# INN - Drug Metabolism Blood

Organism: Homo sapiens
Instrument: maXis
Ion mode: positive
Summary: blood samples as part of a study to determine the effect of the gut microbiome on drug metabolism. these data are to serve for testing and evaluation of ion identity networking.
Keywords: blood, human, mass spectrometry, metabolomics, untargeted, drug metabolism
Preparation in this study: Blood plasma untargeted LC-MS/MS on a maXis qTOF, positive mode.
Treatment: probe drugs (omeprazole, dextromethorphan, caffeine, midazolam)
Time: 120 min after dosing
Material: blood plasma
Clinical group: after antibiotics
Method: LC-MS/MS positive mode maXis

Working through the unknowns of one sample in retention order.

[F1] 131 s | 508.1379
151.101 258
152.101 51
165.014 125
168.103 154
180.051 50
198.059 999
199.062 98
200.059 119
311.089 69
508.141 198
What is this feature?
Ion formula probably C22H26N3O9S+. Estimated probability 0.54.
Peak formulas, by exact mass: m/z 168.103 C9H14NO2+; m/z 180.051 C5H10NO6+; m/z 198.059 C9H12NO2S+; m/z 200.059 C5H14NO5S+; m/z 508.141 C22H26N3O9S+ precursor
Structure candidates for C22H25N3O9S [M+H]+, most likely first: COc1c(C)cnc(CS(=O)c2nc3ccc(OC4OC(C(=O)O)C(O)C(O)C4O)cc3[nH]2)c1C (in silico): 0.14; other: 0.86

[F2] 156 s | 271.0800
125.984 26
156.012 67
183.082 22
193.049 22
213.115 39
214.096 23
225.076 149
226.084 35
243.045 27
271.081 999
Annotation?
Precursor loses CH2O2 to 225.076. Formula: undetermined. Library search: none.

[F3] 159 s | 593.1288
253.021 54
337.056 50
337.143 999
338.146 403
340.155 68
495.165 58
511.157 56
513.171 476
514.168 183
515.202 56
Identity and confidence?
Ion formula probably C25H30NaO13S+. A better scan would help confirm this. Estimated probability 0.73.
Peak formulas, by exact mass: m/z 253.021 C7H9O10+; m/z 495.165 C25H28NaO9+ (H2O4S lost); m/z 511.157 C25H28NaO10+ (H2O3S lost); m/z 513.171 C25H30NaO10+ (SO3 lost)

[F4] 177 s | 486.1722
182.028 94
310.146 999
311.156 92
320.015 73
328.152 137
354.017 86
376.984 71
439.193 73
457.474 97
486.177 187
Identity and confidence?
C23H29NNaO9+; most likely C23H29NO9 as [M+Na]+. No structure assigned. Likely class: Organooxygen compounds. This ion alone may not settle the call. Estimated probability 0.85.
Peak formulas, by exact mass: m/z 310.146 C19H20NO3+; m/z 328.152 C17H23NNaO4+; m/z 486.177 C23H29NNaO9+ precursor

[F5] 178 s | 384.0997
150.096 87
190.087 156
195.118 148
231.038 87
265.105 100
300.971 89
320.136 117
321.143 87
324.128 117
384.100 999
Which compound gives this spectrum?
[M+Na]+ of C17H19N3O4S; best candidate, uncertain: Omeprazole sulfone, COc1ccc2nc(S(=O)(=O)Cc3ncc(C)c(OC)c3C)[nH]c2c1.

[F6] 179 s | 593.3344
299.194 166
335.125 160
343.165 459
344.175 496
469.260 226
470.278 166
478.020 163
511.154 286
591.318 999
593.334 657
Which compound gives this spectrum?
C33H45N4O6+; most likely C33H44N4O6 as [M+H]+. No structure assigned. Likely class: Tetrapyrroles and derivatives. A better scan would help confirm this. Estimated probability 0.80.
Peak formulas, by exact mass: m/z 299.194 C10H27N4O6+; m/z 335.125 C16H19N2O6+; m/z 344.175 C22H22N3O+; m/z 469.260 C28H37O6+; m/z 593.334 C33H45N4O6+ precursor
Structure candidates for C33H44N4O6 [M+H]+, most likely first: CCC1=C(C)C(=O)NC1CC1=NC(=Cc2[nH]c(CC3NC(=O)C(CC)C3C)c(C)c2CCC(=O)O)C(CCC(=O)O)=C1C (in silico): 0.10; CCC=C(C)C(Cc1[nH]c(C=C2N=C(CC3NC(=O)C(C)=C3CC)C(C)=C2CCC(=O)O)c(CCC(=O)O)c1C)NC=O: 0.03; other: 0.87

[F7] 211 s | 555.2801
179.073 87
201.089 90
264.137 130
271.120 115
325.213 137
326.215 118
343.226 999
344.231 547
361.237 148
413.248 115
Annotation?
Ion formula probably C28H43O11+. Estimated probability 0.77.
Peak formulas, by exact mass: m/z 179.073 C10H11O3+; m/z 271.120 C13H19O6+; m/z 343.226 C22H31O3+; m/z 361.237 C22H33O4+

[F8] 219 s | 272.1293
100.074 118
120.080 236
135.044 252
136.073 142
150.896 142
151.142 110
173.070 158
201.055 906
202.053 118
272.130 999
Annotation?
C16H18NO3+; most likely C16H17NO3 as [M+H]+. No structure assigned. Likely class: Benzodioxoles. Estimated probability 0.82.
Peak formulas, by exact mass: m/z 120.080 C8H10N+; m/z 135.044 C8H7O2+; m/z 201.055 C12H9O3+ (C4H9N lost); m/z 272.130 C16H18NO3+ precursor
Structure candidates for C16H17NO3 [M+H]+, most likely first: Piperyline, O=C(C=CC=Cc1ccc2c(c1)OCO2)N1CCCC1: 0.33; other: 0.67

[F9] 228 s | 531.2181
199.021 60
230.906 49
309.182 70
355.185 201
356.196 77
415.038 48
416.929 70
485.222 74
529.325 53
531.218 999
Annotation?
Ion formula probably C26H36NaO10+. A better scan would help confirm this.

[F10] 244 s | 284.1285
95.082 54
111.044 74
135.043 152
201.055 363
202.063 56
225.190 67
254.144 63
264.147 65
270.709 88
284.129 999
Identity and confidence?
Ion formula probably C17H18NO3+. Estimated probability 0.74.
Peak formulas, by exact mass: m/z 111.044 C6H7O2+; m/z 135.043 C8H7O2+; m/z 201.055 C12H9O3+ (C5H9N lost); m/z 284.129 C17H18NO3+ precursor

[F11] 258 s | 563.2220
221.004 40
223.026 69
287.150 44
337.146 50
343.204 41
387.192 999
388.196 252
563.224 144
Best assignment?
Precursor loses C6H8O6 to 387.192. Candidate ion formulas, none certain: C22H35N4O13+ 0.12. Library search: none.

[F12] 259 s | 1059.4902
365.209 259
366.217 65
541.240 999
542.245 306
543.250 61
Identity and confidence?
Ion formula probably C56H76NaO18+. Some main peaks are unassigned, so the spectrum may be mixed.

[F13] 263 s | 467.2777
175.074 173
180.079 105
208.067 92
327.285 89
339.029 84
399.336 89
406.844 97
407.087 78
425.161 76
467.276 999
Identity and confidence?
Ion formula probably C27H40NaO5+. This ion alone may not settle the call.

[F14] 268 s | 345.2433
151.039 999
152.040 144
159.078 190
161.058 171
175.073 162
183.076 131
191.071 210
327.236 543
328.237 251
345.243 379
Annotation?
C22H33O3+; most likely C22H32O3 as [M+H]+. No structure assigned. Estimated probability 0.80.
Peak formulas, by exact mass: m/z 151.039 C8H7O3+; m/z 191.071 C11H11O3+; m/z 327.236 C22H31O2+ (H2O lost); m/z 345.243 C22H33O3+ precursor
Structure candidates for C22H32O3 [M+H]+, most likely first: anacardic acid diene, CCCC=CCC=CCCCCCCCc1cccc(O)c1C(=O)O: 0.22; other: 0.78

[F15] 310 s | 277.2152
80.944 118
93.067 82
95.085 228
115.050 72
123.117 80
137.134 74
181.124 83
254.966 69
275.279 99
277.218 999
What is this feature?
Fragments with one fitting formula: 137.134 C10H17+, 123.117 C9H15+. Formula: undetermined. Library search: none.

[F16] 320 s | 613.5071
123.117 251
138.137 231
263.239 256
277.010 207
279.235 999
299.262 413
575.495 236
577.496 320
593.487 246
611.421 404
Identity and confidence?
Formula: undetermined. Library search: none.
